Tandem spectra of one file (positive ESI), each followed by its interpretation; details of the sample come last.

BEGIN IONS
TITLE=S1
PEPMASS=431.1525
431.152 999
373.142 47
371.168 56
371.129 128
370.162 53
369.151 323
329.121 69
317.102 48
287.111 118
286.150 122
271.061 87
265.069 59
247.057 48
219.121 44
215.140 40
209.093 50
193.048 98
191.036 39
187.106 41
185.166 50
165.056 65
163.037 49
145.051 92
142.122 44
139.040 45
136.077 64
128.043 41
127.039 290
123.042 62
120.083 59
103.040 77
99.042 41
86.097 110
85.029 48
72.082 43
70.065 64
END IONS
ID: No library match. No confident formula. By mass alone: 145.051 C7H5N4+, 127.039 C6H7O3+, 70.065 C4H8N+. Observed at 176 s.

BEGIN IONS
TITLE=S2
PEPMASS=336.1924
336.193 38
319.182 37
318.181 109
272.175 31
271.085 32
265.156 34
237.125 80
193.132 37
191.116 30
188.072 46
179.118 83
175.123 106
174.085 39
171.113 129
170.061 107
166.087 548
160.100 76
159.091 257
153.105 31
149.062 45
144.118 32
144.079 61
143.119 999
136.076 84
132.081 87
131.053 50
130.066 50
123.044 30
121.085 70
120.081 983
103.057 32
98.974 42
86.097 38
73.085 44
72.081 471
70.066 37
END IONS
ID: Tentatively Ala-Val-Phe, CC(N)C(=O)NC(C(=O)NC(Cc1ccccc1)C(=O)O)C(C)C or a related isomer (C17H25N3O4, [M+H]+). Class: Polypeptides. Observed at 187 s.
Candidates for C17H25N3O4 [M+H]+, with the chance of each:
  Ala-Val-Phe, CC(N)C(=O)NC(C(=O)NC(Cc1ccccc1)C(=O)O)C(C)C: 0.24
  Val-Ala-Phe, CC(NC(=O)C(N)C(C)C)C(=O)NC(Cc1ccccc1)C(=O)O: 0.07
  other: 0.69

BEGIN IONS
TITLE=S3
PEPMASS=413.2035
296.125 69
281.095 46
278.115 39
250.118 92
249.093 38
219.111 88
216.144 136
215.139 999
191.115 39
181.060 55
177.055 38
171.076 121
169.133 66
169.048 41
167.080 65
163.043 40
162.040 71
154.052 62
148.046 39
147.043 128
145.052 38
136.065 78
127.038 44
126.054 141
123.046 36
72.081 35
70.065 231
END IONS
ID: Best ion formula, uncertain: C18H29N4O7+. Observed at 162 s.

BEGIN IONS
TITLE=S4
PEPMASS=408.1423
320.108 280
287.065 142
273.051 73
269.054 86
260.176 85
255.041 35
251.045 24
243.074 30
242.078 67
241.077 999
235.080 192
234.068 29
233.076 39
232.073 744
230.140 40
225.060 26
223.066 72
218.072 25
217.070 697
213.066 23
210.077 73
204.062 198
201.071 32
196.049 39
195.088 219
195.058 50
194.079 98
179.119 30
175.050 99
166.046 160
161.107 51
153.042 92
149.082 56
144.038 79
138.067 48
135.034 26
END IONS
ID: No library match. No confident formula. By mass alone: 161.107 C10H13N2+, 149.082 C7H9N4+. Observed at 149 s.

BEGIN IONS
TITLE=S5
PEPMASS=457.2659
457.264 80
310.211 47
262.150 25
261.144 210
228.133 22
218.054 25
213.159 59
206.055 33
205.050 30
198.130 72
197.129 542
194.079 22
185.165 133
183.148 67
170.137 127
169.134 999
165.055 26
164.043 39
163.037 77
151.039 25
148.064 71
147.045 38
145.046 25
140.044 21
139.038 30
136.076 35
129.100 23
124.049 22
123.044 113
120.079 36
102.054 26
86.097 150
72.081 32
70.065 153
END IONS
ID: Likely formula C21H36N4O7 ([M+H]+, ion C21H37N4O7+). Class: Polypeptides. Observed at 170 s.
Candidates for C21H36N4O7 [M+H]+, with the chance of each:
  CC(C)CC(NC(=O)C(NC(=O)C1CCCN1)C(C)C)C(=O)NC(CCC(=O)O)C(=O)O (in silico): 0.05
  CCC(C)C(NC(=O)C(NC(=O)C1CCCN1)C(C)C)C(=O)NC(CCC(=O)O)C(=O)O (in silico): 0.05
  other: 0.90

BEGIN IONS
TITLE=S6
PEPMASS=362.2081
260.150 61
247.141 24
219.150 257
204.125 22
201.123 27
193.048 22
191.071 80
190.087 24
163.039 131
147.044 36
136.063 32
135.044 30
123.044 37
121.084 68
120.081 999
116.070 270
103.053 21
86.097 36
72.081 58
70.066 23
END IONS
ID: Main product ions: 219.150 C13H19N2O+, 163.039 C9H7O3+, 120.081 C8H10N+, 116.070 C5H10NO2+. Tentatively Phe-Val-Pro, CC(C)C(NC(=O)C(N)Cc1ccccc1)C(=O)N1CCCC1C(=O)O or a related isomer (C19H27N3O4, [M+H]+). Class: Carboxylic acids and derivatives. Observed at 182 s.
Candidates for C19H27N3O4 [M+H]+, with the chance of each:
  Phe-Val-Pro, CC(C)C(NC(=O)C(N)Cc1ccccc1)C(=O)N1CCCC1C(=O)O: 0.60
  other: 0.40

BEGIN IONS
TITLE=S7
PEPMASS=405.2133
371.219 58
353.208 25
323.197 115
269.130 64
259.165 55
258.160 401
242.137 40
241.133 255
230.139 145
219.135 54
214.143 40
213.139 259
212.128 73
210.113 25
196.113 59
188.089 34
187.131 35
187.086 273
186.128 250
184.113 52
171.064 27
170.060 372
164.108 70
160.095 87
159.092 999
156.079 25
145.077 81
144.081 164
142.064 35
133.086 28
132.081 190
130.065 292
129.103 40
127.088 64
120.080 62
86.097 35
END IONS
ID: Tentatively CC(C)C(NC(=O)C(N)Cc1c[nH]c2ccccc12)C(=O)NC(C(=O)O)C(C)O or a related isomer (C20H28N4O5, [M+H]+). Observed at 181 s.
Candidates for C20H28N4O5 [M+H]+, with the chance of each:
  CC(C)C(NC(=O)C(N)Cc1c[nH]c2ccccc12)C(=O)NC(C(=O)O)C(C)O: 0.64
  other: 0.36

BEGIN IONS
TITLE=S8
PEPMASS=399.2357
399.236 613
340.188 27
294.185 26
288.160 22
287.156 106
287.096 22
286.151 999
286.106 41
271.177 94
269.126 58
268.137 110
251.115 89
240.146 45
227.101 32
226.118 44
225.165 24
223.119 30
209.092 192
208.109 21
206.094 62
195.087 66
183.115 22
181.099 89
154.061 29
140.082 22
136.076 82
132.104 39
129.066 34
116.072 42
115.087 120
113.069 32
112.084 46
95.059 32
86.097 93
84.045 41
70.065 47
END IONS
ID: Fragments: 286.151 C11H20N5O4+, 209.092 C10H13N2O3+. Likely formula C17H30N6O5 ([M+H]+, ion C17H31N6O5+). Observed at 147 s.

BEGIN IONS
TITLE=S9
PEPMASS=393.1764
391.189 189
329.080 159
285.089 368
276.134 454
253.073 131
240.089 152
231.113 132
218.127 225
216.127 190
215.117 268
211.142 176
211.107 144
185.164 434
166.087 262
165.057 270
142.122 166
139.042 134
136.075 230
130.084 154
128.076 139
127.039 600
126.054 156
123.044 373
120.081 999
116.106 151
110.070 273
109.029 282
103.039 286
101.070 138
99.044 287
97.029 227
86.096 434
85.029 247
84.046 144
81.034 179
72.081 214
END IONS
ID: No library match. No confident formula. By mass alone: 127.039 C6H7O3+, 120.081 C8H10N+, 103.039 C4H7O3+. Observed at 186 s.

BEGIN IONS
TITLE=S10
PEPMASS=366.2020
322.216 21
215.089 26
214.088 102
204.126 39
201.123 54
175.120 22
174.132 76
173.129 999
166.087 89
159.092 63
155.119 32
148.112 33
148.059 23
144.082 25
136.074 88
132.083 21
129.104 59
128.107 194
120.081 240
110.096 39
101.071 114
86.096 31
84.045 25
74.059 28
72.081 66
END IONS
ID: Tentatively Thr-Val-Phe, CC(C)C(NC(=O)C(N)C(C)O)C(=O)NC(Cc1ccccc1)C(=O)O or a related isomer (C18H27N3O5, [M+H]+). Class: Polypeptides. Observed at 184 s.
Candidates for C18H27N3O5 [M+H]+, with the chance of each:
  Thr-Val-Phe, CC(C)C(NC(=O)C(N)C(C)O)C(=O)NC(Cc1ccccc1)C(=O)O: 0.51
  other: 0.49

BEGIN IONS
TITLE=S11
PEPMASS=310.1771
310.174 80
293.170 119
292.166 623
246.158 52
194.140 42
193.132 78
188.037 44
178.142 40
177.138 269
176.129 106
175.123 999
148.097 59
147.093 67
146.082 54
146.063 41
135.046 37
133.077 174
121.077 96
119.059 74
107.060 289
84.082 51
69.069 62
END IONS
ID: Best ion formula, uncertain: C15H24N3O4+. Observed at 160 s.

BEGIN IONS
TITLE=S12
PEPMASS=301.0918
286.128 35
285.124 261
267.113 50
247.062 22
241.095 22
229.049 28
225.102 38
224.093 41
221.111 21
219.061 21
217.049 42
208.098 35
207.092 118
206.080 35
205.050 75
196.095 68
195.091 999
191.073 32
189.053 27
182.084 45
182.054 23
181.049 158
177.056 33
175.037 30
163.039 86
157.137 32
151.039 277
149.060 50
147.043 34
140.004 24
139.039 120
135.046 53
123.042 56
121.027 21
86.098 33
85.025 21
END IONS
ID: Likely formula C13H16O8 ([M+H]+, ion C13H17O8+). Some main peaks are unassigned, so the spectrum may be mixed. Observed at 158 s.

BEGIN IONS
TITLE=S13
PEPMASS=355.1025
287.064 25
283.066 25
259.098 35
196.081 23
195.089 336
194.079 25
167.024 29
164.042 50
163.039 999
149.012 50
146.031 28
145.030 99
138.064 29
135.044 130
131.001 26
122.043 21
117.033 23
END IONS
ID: Tentatively Chlorogenic Acid, O=C(C=Cc1ccc(O)c(O)c1)OC1CC(O)(C(=O)O)CC(O)C1O or a related isomer (C16H18O9, [M+H]+). This ion alone may not settle the call. Observed at 154 s.

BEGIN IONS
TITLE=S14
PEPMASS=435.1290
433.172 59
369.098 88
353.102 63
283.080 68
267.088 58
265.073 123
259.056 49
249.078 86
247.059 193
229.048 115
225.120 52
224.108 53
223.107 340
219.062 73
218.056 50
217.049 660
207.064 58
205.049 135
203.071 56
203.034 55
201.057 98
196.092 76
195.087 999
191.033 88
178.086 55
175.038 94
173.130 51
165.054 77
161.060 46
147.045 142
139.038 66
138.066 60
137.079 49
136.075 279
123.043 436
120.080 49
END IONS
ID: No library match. No confident formula. By mass alone: 138.066 C6H8N3O+, 136.075 C8H10NO+. Observed at 156 s.

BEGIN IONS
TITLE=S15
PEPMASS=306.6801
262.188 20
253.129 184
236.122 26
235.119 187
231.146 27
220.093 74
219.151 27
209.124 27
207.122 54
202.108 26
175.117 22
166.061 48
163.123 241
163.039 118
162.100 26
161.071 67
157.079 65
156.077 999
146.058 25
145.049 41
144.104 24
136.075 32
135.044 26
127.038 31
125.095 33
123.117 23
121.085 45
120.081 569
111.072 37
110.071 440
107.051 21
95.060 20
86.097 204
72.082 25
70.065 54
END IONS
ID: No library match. No confident formula. By mass alone: 86.097 C5H12N+, 70.065 C4H8N+. Observed at 188 s.

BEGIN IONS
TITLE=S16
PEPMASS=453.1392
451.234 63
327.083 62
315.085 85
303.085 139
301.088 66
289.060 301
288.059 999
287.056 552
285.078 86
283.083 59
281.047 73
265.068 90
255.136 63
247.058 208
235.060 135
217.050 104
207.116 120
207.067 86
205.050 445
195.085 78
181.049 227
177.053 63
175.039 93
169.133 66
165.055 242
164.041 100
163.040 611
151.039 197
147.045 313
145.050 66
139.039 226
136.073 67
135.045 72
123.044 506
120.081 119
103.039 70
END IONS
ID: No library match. No confident formula. By mass alone: 139.039 C7H7O3+, 123.044 C7H7O2+, 120.081 C8H10N+. Observed at 171 s.

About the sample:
Source given for the study: food metagenome
Acquired on: maXis
Preparation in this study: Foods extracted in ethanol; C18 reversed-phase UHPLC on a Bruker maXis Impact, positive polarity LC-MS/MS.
Material: food
Extract: ethanol
Method: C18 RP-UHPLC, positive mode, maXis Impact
Dose: 1x dilution
Dataset: FOOD Project - Plate 1
Keywords: Global FoodOmics, plate_1, simple and complex
